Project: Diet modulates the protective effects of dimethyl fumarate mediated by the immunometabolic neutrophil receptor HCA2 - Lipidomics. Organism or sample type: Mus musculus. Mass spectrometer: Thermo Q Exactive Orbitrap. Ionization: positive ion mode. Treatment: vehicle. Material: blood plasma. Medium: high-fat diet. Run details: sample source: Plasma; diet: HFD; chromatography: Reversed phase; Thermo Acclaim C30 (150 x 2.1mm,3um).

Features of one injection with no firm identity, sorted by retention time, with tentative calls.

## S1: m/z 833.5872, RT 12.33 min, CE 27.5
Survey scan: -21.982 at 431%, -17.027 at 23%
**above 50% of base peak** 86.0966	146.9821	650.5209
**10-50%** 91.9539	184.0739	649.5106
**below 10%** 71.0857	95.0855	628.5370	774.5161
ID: Likely the lipid PC 38:4 (C46H84NO8P, [M+Na]+). What was isolated is the M+1 isotope of that ion.

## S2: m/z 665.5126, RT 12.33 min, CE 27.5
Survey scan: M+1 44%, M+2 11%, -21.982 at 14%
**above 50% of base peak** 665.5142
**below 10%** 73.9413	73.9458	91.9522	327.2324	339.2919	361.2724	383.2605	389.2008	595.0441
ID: Ion formula probably C41H70NaO5+. This ion alone may not settle the call.

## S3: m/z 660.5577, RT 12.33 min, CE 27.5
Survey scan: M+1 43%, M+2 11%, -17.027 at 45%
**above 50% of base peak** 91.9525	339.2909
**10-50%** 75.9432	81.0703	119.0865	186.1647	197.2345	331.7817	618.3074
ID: Ion C41H74NO5+, likely [M+NH4]+ of C41H70O5; structure open. Some main peaks are unassigned, so the spectrum may be mixed.
